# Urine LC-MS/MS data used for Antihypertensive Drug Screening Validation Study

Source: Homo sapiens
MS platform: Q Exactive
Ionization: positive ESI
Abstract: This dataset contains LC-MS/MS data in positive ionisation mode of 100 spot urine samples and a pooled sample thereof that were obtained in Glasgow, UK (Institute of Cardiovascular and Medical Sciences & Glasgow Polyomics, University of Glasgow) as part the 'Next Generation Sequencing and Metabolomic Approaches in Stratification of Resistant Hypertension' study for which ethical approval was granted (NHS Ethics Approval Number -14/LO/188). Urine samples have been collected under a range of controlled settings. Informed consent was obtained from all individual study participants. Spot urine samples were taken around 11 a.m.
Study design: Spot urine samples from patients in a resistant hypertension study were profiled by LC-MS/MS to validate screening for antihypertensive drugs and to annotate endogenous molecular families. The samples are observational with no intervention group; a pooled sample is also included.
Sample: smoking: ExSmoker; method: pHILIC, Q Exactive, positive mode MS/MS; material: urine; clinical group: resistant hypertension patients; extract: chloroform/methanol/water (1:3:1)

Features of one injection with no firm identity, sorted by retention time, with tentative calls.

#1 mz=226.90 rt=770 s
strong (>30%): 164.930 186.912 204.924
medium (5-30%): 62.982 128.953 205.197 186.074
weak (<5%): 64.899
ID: Likely inorganic or metal-containing ion. (p = 0.80)

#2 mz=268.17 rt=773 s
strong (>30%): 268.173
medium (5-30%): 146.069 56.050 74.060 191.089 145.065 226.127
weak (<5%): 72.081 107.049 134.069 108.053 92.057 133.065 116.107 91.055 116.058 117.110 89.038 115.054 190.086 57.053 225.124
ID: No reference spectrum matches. No formula scored well. Small ions: 116.107 C6H14NO+, 115.054 C9H7+, 107.049 C7H7O+, 89.038 C7H5+, 74.060 C3H8NO+, 72.081 C4H10N+.

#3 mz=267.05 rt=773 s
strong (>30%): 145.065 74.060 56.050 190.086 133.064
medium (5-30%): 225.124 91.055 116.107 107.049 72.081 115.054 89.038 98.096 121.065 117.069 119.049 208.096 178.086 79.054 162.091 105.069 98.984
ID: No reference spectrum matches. No formula scored well. Small ions: 121.065 C8H9O+, 119.049 C8H7O+, 107.049 C7H7O+, 105.069 C8H9+, 91.055 C7H7+, 89.038 C7H5+, 79.054 C6H7+, 74.060 C3H8NO+.

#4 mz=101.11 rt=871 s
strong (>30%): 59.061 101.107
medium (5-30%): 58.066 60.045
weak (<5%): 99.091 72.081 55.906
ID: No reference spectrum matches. No formula scored well.

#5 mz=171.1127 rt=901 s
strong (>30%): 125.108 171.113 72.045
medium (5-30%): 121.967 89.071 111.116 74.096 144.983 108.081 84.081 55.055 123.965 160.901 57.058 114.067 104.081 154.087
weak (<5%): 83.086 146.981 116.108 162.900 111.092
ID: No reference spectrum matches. No formula scored well. Small ions: 125.108 C7H13N2+, 108.081 C7H10N+, 104.081 C3H10N3O+, 89.071 C3H9N2O+, 84.081 C5H10N+, 74.096 C4H12N+, 72.045 C3H6NO+, 55.055 C4H7+.

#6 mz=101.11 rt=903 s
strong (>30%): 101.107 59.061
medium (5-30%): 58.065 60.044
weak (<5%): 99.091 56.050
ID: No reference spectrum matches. No formula scored well.

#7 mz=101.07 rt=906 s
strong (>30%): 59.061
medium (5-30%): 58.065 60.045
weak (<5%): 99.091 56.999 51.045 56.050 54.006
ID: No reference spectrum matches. No formula scored well. Small ions: 60.045 C2H6NO+, 59.061 C2H7N2+, 58.065 C3H8N+.

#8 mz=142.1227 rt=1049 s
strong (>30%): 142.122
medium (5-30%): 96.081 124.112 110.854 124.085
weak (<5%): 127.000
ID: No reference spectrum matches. No formula scored well. Small ions: 124.112 C8H14N+, 96.081 C6H10N+.

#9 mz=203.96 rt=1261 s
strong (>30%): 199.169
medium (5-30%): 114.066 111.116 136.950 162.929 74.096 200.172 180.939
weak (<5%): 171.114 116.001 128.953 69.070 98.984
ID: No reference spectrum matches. No formula scored well.

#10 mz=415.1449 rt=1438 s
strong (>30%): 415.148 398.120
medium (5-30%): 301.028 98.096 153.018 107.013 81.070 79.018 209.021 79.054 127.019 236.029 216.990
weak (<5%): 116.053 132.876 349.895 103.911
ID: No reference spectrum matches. No formula scored well. Small ions: 98.096 C6H12N+, 81.070 C6H9+, 79.054 C6H7+, 79.018 C5H3O+.
